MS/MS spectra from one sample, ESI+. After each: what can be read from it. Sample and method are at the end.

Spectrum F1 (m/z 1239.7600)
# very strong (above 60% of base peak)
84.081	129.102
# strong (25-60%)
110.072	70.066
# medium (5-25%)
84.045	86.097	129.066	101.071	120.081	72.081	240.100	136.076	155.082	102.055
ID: Low-mass fragments fit 155.082 C7H11N2O2+, 136.076 C8H10NO+, 129.102 C6H13N2O+, 129.066 C5H9N2O2+, 120.081 C8H10N+, 110.072 C5H8N3+, 102.055 C4H8NO2+, 101.071 C4H9N2O+, 86.097 C5H12N+, 84.081 C5H10N+, 84.045 C4H6NO+, 72.081 C4H10N+, 70.066 C4H8N+. Often a marker: 110.072 (histidine immonium), 86.097 (leucine or isoleucine immonium), 84.081 (lysine or pipecolate immonium); isomers are possible. Formula: undetermined. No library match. RT 3.8 min.

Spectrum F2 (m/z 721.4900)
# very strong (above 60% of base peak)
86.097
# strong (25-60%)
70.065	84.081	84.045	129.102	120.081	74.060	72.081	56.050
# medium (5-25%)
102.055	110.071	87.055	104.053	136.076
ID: Low-mass fragments fit 136.076 C8H10NO+, 129.102 C6H13N2O+, 120.081 C8H10N+, 110.071 C5H8N3+, 102.055 C4H8NO2+, 87.055 C3H7N2O+, 86.097 C5H12N+, 84.081 C5H10N+, 84.045 C4H6NO+, 74.060 C3H8NO+, 72.081 C4H10N+, 70.065 C4H8N+, 56.050 C3H6N+. Often a marker: 120.081 (phenylalanine immonium), 110.071 (histidine immonium), 86.097 (leucine or isoleucine immonium); isomers are possible. Formula: undetermined. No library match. RT 4.0 min.

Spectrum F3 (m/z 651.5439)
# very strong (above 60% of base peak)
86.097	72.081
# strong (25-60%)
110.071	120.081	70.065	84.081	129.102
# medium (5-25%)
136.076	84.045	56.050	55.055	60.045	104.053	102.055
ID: Low-mass fragments fit 136.076 C8H10NO+, 129.102 C6H13N2O+, 120.081 C8H10N+, 110.071 C5H8N3+, 102.055 C4H8NO2+, 86.097 C5H12N+, 84.081 C5H10N+, 84.045 C4H6NO+, 72.081 C4H10N+, 70.065 C4H8N+, 60.045 C2H6NO+, 56.050 C3H6N+, 55.055 C4H7+. Often a marker: 136.076 (tyrosine immonium), 120.081 (phenylalanine immonium), 110.071 (histidine immonium); isomers are possible. Formula: undetermined. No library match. RT 4.7 min.

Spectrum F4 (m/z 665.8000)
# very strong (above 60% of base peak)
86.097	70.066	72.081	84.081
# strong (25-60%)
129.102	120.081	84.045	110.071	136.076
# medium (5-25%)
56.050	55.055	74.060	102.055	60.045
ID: Low-mass fragments fit 136.076 C8H10NO+, 129.102 C6H13N2O+, 120.081 C8H10N+, 110.071 C5H8N3+, 102.055 C4H8NO2+, 86.097 C5H12N+, 84.081 C5H10N+, 84.045 C4H6NO+, 74.060 C3H8NO+, 72.081 C4H10N+, 70.066 C4H8N+, 60.045 C2H6NO+, 56.050 C3H6N+, 55.055 C4H7+. Often a marker: 136.076 (tyrosine immonium), 120.081 (phenylalanine immonium), 110.071 (histidine immonium); isomers are possible. Formula: undetermined. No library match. RT 4.5 min.

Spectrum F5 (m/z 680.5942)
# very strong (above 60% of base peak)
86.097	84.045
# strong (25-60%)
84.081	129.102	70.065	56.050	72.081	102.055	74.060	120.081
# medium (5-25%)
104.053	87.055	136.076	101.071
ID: Low-mass fragments fit 136.076 C8H10NO+, 129.102 C6H13N2O+, 120.081 C8H10N+, 102.055 C4H8NO2+, 101.071 C4H9N2O+, 87.055 C3H7N2O+, 86.097 C5H12N+, 84.081 C5H10N+, 84.045 C4H6NO+, 74.060 C3H8NO+, 72.081 C4H10N+, 70.065 C4H8N+, 56.050 C3H6N+. Often a marker: 120.081 (phenylalanine immonium), 86.097 (leucine or isoleucine immonium), 84.081 (lysine or pipecolate immonium); isomers are possible. Candidate ion formulas, none certain: C40H78N3O5+ (87% of fragment height). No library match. RT 4.1 min.

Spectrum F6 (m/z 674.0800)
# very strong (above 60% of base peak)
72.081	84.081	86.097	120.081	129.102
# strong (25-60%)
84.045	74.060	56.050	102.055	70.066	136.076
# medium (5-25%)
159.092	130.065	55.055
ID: Low-mass fragments fit 159.092 C10H11N2+, 136.076 C8H10NO+, 130.065 C9H8N+, 129.102 C6H13N2O+, 120.081 C8H10N+, 102.055 C4H8NO2+, 86.097 C5H12N+, 84.081 C5H10N+, 84.045 C4H6NO+, 74.060 C3H8NO+, 72.081 C4H10N+, 70.066 C4H8N+, 56.050 C3H6N+, 55.055 C4H7+. Often a marker: 159.092 (tryptophan immonium), 136.076 (tyrosine immonium), 130.065 (indole methylene); isomers are possible. Formula: undetermined. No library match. RT 3.9 min.

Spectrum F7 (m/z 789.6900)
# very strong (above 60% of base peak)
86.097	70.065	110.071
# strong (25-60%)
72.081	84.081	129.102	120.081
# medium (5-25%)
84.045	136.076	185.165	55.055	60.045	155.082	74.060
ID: Low-mass fragments fit 155.082 C7H11N2O2+, 136.076 C8H10NO+, 129.102 C6H13N2O+, 120.081 C8H10N+, 110.071 C5H8N3+, 86.097 C5H12N+, 84.081 C5H10N+, 84.045 C4H6NO+, 74.060 C3H8NO+, 72.081 C4H10N+, 70.065 C4H8N+, 60.045 C2H6NO+, 55.055 C4H7+. Often a marker: 120.081 (phenylalanine immonium), 110.071 (histidine immonium), 86.097 (leucine or isoleucine immonium); isomers are possible. Formula: undetermined. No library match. RT 4.5 min.

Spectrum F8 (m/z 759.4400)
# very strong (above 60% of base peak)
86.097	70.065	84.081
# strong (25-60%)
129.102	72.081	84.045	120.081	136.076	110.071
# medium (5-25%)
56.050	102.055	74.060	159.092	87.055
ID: Low-mass fragments fit 159.092 C10H11N2+, 136.076 C8H10NO+, 129.102 C6H13N2O+, 120.081 C8H10N+, 110.071 C5H8N3+, 102.055 C4H8NO2+, 87.055 C3H7N2O+, 86.097 C5H12N+, 84.081 C5H10N+, 84.045 C4H6NO+, 74.060 C3H8NO+, 72.081 C4H10N+, 70.065 C4H8N+, 56.050 C3H6N+. Often a marker: 136.076 (tyrosine immonium), 120.081 (phenylalanine immonium), 110.071 (histidine immonium); isomers are possible. Formula: undetermined. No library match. RT 4.2 min.

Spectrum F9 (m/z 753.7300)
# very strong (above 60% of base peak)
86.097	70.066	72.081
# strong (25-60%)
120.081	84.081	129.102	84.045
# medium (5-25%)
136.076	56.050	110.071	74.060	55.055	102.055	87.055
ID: Low-mass fragments fit 136.076 C8H10NO+, 129.102 C6H13N2O+, 120.081 C8H10N+, 110.071 C5H8N3+, 102.055 C4H8NO2+, 87.055 C3H7N2O+, 86.097 C5H12N+, 84.081 C5H10N+, 84.045 C4H6NO+, 74.060 C3H8NO+, 72.081 C4H10N+, 70.066 C4H8N+, 56.050 C3H6N+, 55.055 C4H7+. Often a marker: 136.076 (tyrosine immonium), 120.081 (phenylalanine immonium), 110.071 (histidine immonium); isomers are possible. Formula: undetermined. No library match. RT 4.7 min.

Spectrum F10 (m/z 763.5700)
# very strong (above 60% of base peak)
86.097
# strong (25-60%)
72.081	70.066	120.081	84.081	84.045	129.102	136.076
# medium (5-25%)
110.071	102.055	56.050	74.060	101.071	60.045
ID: Low-mass fragments fit 136.076 C8H10NO+, 129.102 C6H13N2O+, 120.081 C8H10N+, 110.071 C5H8N3+, 102.055 C4H8NO2+, 101.071 C4H9N2O+, 86.097 C5H12N+, 84.081 C5H10N+, 84.045 C4H6NO+, 74.060 C3H8NO+, 72.081 C4H10N+, 70.066 C4H8N+, 60.045 C2H6NO+, 56.050 C3H6N+. Often a marker: 136.076 (tyrosine immonium), 120.081 (phenylalanine immonium), 110.071 (histidine immonium); isomers are possible. Formula: undetermined. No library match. RT 5.8 min.

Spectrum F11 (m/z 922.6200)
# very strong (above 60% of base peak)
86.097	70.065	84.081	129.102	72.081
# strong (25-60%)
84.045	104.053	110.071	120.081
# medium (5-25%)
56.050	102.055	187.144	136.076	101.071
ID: Low-mass fragments fit 136.076 C8H10NO+, 129.102 C6H13N2O+, 120.081 C8H10N+, 110.071 C5H8N3+, 102.055 C4H8NO2+, 101.071 C4H9N2O+, 86.097 C5H12N+, 84.081 C5H10N+, 84.045 C4H6NO+, 72.081 C4H10N+, 70.065 C4H8N+, 56.050 C3H6N+. Often a marker: 136.076 (tyrosine immonium), 120.081 (phenylalanine immonium), 110.071 (histidine immonium); isomers are possible. Formula: undetermined. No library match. RT 3.8 min.

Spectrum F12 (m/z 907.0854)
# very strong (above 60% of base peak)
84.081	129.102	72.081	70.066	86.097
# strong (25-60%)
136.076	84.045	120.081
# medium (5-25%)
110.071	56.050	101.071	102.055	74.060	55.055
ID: Low-mass fragments fit 136.076 C8H10NO+, 129.102 C6H13N2O+, 120.081 C8H10N+, 110.071 C5H8N3+, 102.055 C4H8NO2+, 101.071 C4H9N2O+, 86.097 C5H12N+, 84.081 C5H10N+, 84.045 C4H6NO+, 74.060 C3H8NO+, 72.081 C4H10N+, 70.066 C4H8N+, 56.050 C3H6N+, 55.055 C4H7+. Often a marker: 136.076 (tyrosine immonium), 120.081 (phenylalanine immonium), 110.071 (histidine immonium); isomers are possible. Formula: undetermined. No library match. RT 3.9 min.

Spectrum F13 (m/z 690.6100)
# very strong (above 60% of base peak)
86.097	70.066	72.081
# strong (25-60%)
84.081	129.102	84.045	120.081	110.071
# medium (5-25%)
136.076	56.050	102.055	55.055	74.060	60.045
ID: Low-mass fragments fit 136.076 C8H10NO+, 129.102 C6H13N2O+, 120.081 C8H10N+, 110.071 C5H8N3+, 102.055 C4H8NO2+, 86.097 C5H12N+, 84.081 C5H10N+, 84.045 C4H6NO+, 74.060 C3H8NO+, 72.081 C4H10N+, 70.066 C4H8N+, 60.045 C2H6NO+, 56.050 C3H6N+, 55.055 C4H7+. Often a marker: 136.076 (tyrosine immonium), 120.081 (phenylalanine immonium), 110.071 (histidine immonium); isomers are possible. Formula: undetermined. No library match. RT 4.5 min.

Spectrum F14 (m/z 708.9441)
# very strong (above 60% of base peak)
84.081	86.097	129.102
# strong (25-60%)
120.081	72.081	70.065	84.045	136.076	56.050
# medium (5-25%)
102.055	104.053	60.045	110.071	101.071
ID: Low-mass fragments fit 136.076 C8H10NO+, 129.102 C6H13N2O+, 120.081 C8H10N+, 110.071 C5H8N3+, 102.055 C4H8NO2+, 101.071 C4H9N2O+, 86.097 C5H12N+, 84.081 C5H10N+, 84.045 C4H6NO+, 72.081 C4H10N+, 70.065 C4H8N+, 60.045 C2H6NO+, 56.050 C3H6N+. Often a marker: 136.076 (tyrosine immonium), 120.081 (phenylalanine immonium), 110.071 (histidine immonium); isomers are possible. Formula: undetermined. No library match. RT 3.7 min.

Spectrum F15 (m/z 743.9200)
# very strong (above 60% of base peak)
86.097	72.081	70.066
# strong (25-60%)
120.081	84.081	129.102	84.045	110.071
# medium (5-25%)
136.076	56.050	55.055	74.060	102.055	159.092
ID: Low-mass fragments fit 159.092 C10H11N2+, 136.076 C8H10NO+, 129.102 C6H13N2O+, 120.081 C8H10N+, 110.071 C5H8N3+, 102.055 C4H8NO2+, 86.097 C5H12N+, 84.081 C5H10N+, 84.045 C4H6NO+, 74.060 C3H8NO+, 72.081 C4H10N+, 70.066 C4H8N+, 56.050 C3H6N+, 55.055 C4H7+. Often a marker: 136.076 (tyrosine immonium), 120.081 (phenylalanine immonium), 110.071 (histidine immonium); isomers are possible. Formula: undetermined. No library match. RT 5.5 min.

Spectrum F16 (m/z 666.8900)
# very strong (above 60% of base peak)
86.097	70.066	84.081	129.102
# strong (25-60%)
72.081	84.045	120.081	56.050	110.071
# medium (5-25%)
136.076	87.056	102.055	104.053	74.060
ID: Low-mass fragments fit 136.076 C8H10NO+, 129.102 C6H13N2O+, 120.081 C8H10N+, 110.071 C5H8N3+, 102.055 C4H8NO2+, 87.056 C3H7N2O+, 86.097 C5H12N+, 84.081 C5H10N+, 84.045 C4H6NO+, 74.060 C3H8NO+, 72.081 C4H10N+, 70.066 C4H8N+, 56.050 C3H6N+. Often a marker: 136.076 (tyrosine immonium), 120.081 (phenylalanine immonium), 110.071 (histidine immonium); isomers are possible. Formula: undetermined. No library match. RT 4.0 min.

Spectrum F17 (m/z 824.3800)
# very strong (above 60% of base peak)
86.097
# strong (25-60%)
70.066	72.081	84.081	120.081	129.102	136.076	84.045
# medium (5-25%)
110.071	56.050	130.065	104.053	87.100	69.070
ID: Low-mass fragments fit 136.076 C8H10NO+, 130.065 C9H8N+, 120.081 C8H10N+, 110.071 C5H8N3+, 86.097 C5H12N+, 84.081 C5H10N+, 84.045 C4H6NO+, 72.081 C4H10N+, 70.066 C4H8N+, 69.070 C5H9+, 56.050 C3H6N+. Often a marker: 136.076 (tyrosine immonium), 120.081 (phenylalanine immonium), 110.071 (histidine immonium); isomers are possible. Formula: undetermined. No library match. RT 6.5 min.

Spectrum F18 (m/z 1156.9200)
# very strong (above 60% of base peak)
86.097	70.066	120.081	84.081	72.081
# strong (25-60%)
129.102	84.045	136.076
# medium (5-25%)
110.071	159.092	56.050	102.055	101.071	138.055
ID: Low-mass fragments fit 159.092 C10H11N2+, 136.076 C8H10NO+, 129.102 C6H13N2O+, 120.081 C8H10N+, 110.071 C5H8N3+, 102.055 C4H8NO2+, 101.071 C4H9N2O+, 86.097 C5H12N+, 84.081 C5H10N+, 84.045 C4H6NO+, 72.081 C4H10N+, 70.066 C4H8N+, 56.050 C3H6N+. Often a marker: 159.092 (tryptophan immonium), 136.076 (tyrosine immonium), 120.081 (phenylalanine immonium); isomers are possible. Formula: undetermined. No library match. RT 5.5 min.

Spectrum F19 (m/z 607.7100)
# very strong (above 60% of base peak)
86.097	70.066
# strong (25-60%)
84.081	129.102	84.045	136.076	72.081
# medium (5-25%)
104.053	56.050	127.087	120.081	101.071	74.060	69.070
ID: Low-mass fragments fit 136.076 C8H10NO+, 129.102 C6H13N2O+, 127.087 C6H11N2O+, 120.081 C8H10N+, 101.071 C4H9N2O+, 86.097 C5H12N+, 84.081 C5H10N+, 84.045 C4H6NO+, 74.060 C3H8NO+, 72.081 C4H10N+, 70.066 C4H8N+, 69.070 C5H9+, 56.050 C3H6N+. Often a marker: 136.076 (tyrosine immonium), 86.097 (leucine or isoleucine immonium), 84.081 (lysine or pipecolate immonium); isomers are possible. Formula: undetermined. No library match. RT 3.6 min.

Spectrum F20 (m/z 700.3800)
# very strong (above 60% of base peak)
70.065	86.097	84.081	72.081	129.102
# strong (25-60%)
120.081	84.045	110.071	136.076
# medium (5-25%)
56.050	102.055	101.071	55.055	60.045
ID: Low-mass fragments fit 136.076 C8H10NO+, 129.102 C6H13N2O+, 120.081 C8H10N+, 110.071 C5H8N3+, 102.055 C4H8NO2+, 101.071 C4H9N2O+, 86.097 C5H12N+, 84.081 C5H10N+, 84.045 C4H6NO+, 72.081 C4H10N+, 70.065 C4H8N+, 60.045 C2H6NO+, 56.050 C3H6N+, 55.055 C4H7+. Often a marker: 136.076 (tyrosine immonium), 120.081 (phenylalanine immonium), 110.071 (histidine immonium); isomers are possible. Candidate ion formulas, none certain: C37H54N3O10+ (97% of fragment height). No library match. RT 3.7 min.

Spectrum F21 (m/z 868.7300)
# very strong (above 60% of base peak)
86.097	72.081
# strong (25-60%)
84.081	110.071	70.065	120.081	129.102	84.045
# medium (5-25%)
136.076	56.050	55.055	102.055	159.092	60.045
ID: Low-mass fragments fit 159.092 C10H11N2+, 136.076 C8H10NO+, 129.102 C6H13N2O+, 120.081 C8H10N+, 110.071 C5H8N3+, 102.055 C4H8NO2+, 86.097 C5H12N+, 84.081 C5H10N+, 84.045 C4H6NO+, 72.081 C4H10N+, 70.065 C4H8N+, 60.045 C2H6NO+, 56.050 C3H6N+, 55.055 C4H7+. Often a marker: 136.076 (tyrosine immonium), 120.081 (phenylalanine immonium), 110.071 (histidine immonium); isomers are possible. Formula: undetermined. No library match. RT 4.7 min.

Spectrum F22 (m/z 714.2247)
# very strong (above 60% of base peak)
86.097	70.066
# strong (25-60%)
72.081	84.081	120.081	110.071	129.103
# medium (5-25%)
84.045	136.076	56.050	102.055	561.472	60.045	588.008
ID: Low-mass fragments fit 136.076 C8H10NO+, 129.103 C6H13N2O+, 120.081 C8H10N+, 110.071 C5H8N3+, 102.055 C4H8NO2+, 86.097 C5H12N+, 84.081 C5H10N+, 84.045 C4H6NO+, 72.081 C4H10N+, 70.066 C4H8N+, 60.045 C2H6NO+, 56.050 C3H6N+. Often a marker: 120.081 (phenylalanine immonium), 110.071 (histidine immonium), 86.097 (leucine or isoleucine immonium); isomers are possible. Formula: undetermined. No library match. RT 6.6 min.

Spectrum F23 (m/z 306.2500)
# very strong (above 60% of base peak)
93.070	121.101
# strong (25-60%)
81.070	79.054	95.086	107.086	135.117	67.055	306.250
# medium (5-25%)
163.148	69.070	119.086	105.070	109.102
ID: Low-mass fragments fit 109.102 C8H13+, 105.070 C8H9+, 95.086 C7H11+, 93.070 C7H9+, 81.070 C6H9+, 79.054 C6H7+, 69.070 C5H9+, 67.055 C5H7+. Formula: undetermined. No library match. RT 6.7 min.

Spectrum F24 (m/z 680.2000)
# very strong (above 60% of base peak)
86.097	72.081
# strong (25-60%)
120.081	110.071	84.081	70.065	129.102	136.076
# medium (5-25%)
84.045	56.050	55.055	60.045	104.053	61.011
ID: Low-mass fragments fit 136.076 C8H10NO+, 129.102 C6H13N2O+, 120.081 C8H10N+, 110.071 C5H8N3+, 86.097 C5H12N+, 84.081 C5H10N+, 84.045 C4H6NO+, 72.081 C4H10N+, 70.065 C4H8N+, 60.045 C2H6NO+, 56.050 C3H6N+, 55.055 C4H7+. Often a marker: 136.076 (tyrosine immonium), 120.081 (phenylalanine immonium), 110.071 (histidine immonium); isomers are possible. Formula: undetermined. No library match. RT 4.6 min.

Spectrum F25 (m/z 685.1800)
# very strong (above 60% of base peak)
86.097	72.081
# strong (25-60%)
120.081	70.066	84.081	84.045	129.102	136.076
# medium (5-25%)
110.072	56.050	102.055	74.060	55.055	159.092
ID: Low-mass fragments fit 159.092 C10H11N2+, 136.076 C8H10NO+, 129.102 C6H13N2O+, 120.081 C8H10N+, 102.055 C4H8NO2+, 86.097 C5H12N+, 84.081 C5H10N+, 84.045 C4H6NO+, 74.060 C3H8NO+, 72.081 C4H10N+, 70.066 C4H8N+, 56.050 C3H6N+, 55.055 C4H7+. Often a marker: 136.076 (tyrosine immonium), 120.081 (phenylalanine immonium), 86.097 (leucine or isoleucine immonium); isomers are possible. Formula: undetermined. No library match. RT 5.5 min.

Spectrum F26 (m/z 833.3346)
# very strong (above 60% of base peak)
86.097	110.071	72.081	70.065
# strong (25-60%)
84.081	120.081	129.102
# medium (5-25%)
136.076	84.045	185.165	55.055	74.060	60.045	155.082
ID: Low-mass fragments fit 155.082 C7H11N2O2+, 136.076 C8H10NO+, 129.102 C6H13N2O+, 120.081 C8H10N+, 110.071 C5H8N3+, 86.097 C5H12N+, 84.081 C5H10N+, 84.045 C4H6NO+, 74.060 C3H8NO+, 72.081 C4H10N+, 70.065 C4H8N+, 60.045 C2H6NO+, 55.055 C4H7+. Often a marker: 120.081 (phenylalanine immonium), 110.071 (histidine immonium), 86.097 (leucine or isoleucine immonium); isomers are possible. Formula: undetermined. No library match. RT 4.5 min.

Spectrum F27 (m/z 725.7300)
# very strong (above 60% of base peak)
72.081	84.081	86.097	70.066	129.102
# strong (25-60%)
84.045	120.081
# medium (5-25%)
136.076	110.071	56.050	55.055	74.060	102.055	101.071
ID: Low-mass fragments fit 136.076 C8H10NO+, 129.102 C6H13N2O+, 120.081 C8H10N+, 110.071 C5H8N3+, 102.055 C4H8NO2+, 101.071 C4H9N2O+, 86.097 C5H12N+, 84.081 C5H10N+, 84.045 C4H6NO+, 74.060 C3H8NO+, 72.081 C4H10N+, 70.066 C4H8N+, 56.050 C3H6N+, 55.055 C4H7+. Often a marker: 136.076 (tyrosine immonium), 120.081 (phenylalanine immonium), 110.071 (histidine immonium); isomers are possible. Candidate ion formulas, none certain: C49H93N2O+ (88% of fragment height). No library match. RT 4.0 min.

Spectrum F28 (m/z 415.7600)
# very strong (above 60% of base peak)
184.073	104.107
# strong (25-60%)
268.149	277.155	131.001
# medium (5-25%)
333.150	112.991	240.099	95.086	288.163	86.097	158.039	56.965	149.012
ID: Low-mass fragments fit 104.107 C5H14NO+, 95.086 C7H11+, 86.097 C5H12N+. Often a marker: 104.107 (choline); isomers are possible. Formula: undetermined. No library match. RT 6.3 min.

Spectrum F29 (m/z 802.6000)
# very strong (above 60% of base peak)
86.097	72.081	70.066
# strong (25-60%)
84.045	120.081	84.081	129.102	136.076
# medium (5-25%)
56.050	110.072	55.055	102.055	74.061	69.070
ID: Low-mass fragments fit 136.076 C8H10NO+, 129.102 C6H13N2O+, 120.081 C8H10N+, 110.072 C5H8N3+, 102.055 C4H8NO2+, 86.097 C5H12N+, 84.081 C5H10N+, 84.045 C4H6NO+, 74.061 C3H8NO+, 72.081 C4H10N+, 70.066 C4H8N+, 69.070 C5H9+, 56.050 C3H6N+, 55.055 C4H7+. Often a marker: 136.076 (tyrosine immonium), 120.081 (phenylalanine immonium), 110.072 (histidine immonium); isomers are possible. Formula: undetermined. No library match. RT 5.6 min.

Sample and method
Source: Mus musculus
Acquired on: Q Exactive
This injection: method: reverse phase C18, positive ESI, Q Exactive; material: jejunum; extract: methanol-water (1:1)
Title: ABX 3D Mouse Plates 1-16
Keywords: 3DMouse
